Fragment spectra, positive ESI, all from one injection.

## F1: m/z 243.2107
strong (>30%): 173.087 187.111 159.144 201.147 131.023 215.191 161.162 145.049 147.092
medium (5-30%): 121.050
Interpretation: The ion is C18H27+. This scan alone may not settle the call. Some main peaks are unassigned, so the spectrum may be mixed. Retention 688 s.

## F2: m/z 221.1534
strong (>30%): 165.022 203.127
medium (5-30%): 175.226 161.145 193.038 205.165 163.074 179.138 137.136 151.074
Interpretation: The ion is C14H21O2+. This scan alone may not settle the call. Some main peaks are unassigned, so the spectrum may be mixed. Retention 669 s.

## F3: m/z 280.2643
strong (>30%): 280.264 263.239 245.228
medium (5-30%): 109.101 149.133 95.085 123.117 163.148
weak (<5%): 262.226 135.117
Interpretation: Ion formula probably C18H34NO+. Retention 659 s.

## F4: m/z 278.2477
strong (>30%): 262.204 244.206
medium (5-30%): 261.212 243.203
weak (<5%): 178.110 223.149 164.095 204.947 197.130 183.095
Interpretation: Ion formula probably C18H32NO+. This scan alone may not settle the call. Some main peaks are unassigned, so the spectrum may be mixed. Retention 670 s.

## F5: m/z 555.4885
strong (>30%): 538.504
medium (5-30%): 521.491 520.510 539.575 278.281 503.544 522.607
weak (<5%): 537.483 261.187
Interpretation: Ion formula probably C36H63N2O2+. This scan alone may not settle the call. Some main peaks are unassigned, so the spectrum may be mixed. Retention 681 s.

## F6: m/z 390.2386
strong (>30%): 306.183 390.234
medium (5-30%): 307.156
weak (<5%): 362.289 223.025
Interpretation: Tentative formulas, best first: C21H32N3O4+, score 0.24. Retention 707 s.

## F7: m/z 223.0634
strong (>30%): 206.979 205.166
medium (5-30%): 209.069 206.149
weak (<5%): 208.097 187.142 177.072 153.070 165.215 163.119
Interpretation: Likely siloxane background ion. This scan alone may not settle the call. (p = 0.93). Retention 665 s.

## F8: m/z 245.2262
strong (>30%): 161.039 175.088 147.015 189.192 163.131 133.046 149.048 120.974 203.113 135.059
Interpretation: The ion is C18H29+. This scan alone may not settle the call. Some main peaks are unassigned, so the spectrum may be mixed. Retention 703 s.

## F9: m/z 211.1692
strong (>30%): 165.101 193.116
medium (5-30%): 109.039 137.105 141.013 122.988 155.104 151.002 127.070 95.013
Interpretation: Ion formula probably C13H23O2+. This scan alone may not settle the call. Some main peaks are unassigned, so the spectrum may be mixed. Retention 693 s.

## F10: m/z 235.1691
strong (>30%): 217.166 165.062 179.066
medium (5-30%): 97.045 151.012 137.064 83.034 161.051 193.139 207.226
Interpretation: The ion is C15H23O2+. This scan alone may not settle the call. Some main peaks are unassigned, so the spectrum may be mixed. Retention 713 s.

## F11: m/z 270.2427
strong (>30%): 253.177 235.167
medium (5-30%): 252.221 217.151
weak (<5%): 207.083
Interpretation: Ion formula probably C16H32NO2+. This scan alone may not settle the call. Some main peaks are unassigned, so the spectrum may be mixed. Retention 708 s.

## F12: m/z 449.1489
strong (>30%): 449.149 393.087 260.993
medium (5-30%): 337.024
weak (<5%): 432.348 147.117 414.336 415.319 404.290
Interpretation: Precursor loses C4H8 to 393.087. Tentative formulas, best first: C20H25N4O6S+, score 0.37. Retention 662 s.

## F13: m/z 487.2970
strong (>30%): 375.172 [C21H28O4P+]
medium (5-30%): 319.109 [C17H20O4P+] 431.235 [C25H36O4P+]
Interpretation: Tentatively CC(C)(C)c1cc2c(c(C(C)(C)C)c1)OP(=O)(O)Oc1c(cc(C(C)(C)C)cc1C(C)(C)C)C2 (C29H43O4P, [M+H]+). Class: Organic phosphoric acids and derivatives. (p = 0.53). Retention 677 s.
Candidates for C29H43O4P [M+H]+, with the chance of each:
- CC(C)(C)c1cc2c(c(C(C)(C)C)c1)OP(=O)(O)Oc1c(cc(C(C)(C)C)cc1C(C)(C)C)C2 (0.53)
- CC(C)(C)c1ccc2c(C(C)(C)C)c1Cc1c(C(C)(C)C)ccc(c1C(C)(C)C)OP(=O)(O)O2 (0.04)
- COP1(=O)Oc2c(cc(C(C)(C)C)cc2C(C)(C)C)-c2cc(C(C)(C)C)cc(C(C)(C)C)c2O1 (0.04)
- CC(C)(C)c1cc2c(c(C(C)(C)C)c1)Cc1c(cc(C(C)(C)C)cc1C(C)(C)C)OP(=O)(O)O2 (0.04)
- something else (0.35)

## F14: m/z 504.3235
strong (>30%): 375.172 [C21H28O4P+] 431.235 [C25H36O4P+]
medium (5-30%): 487.297 [C29H44O4P+] 128.954 164.921 319.108
weak (<5%): 186.911
Interpretation: Ion formula probably C29H47NO4P+. (p = 0.59). Retention 675 s.
Candidates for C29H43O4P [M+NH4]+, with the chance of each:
- CC(C)(C)c1cc2c(c(C(C)(C)C)c1)OP(=O)(O)Oc1c(cc(C(C)(C)C)cc1C(C)(C)C)C2 (0.47)
- something else (0.53)

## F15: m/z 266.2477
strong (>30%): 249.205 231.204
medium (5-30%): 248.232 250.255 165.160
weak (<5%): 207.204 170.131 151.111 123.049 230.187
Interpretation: Ion formula probably C17H32NO+. Some main peaks are unassigned, so the spectrum may be mixed. Retention 702 s.

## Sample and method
Sample origin: Homo sapiens
Acquired on: LTQ Orbitrap Velos
Sample: treatment: MERS-CoV delta16 mutant infection; method: lipidomics, positive mode; material: Calu-3 2B4 cells; time: 18 hours
Title: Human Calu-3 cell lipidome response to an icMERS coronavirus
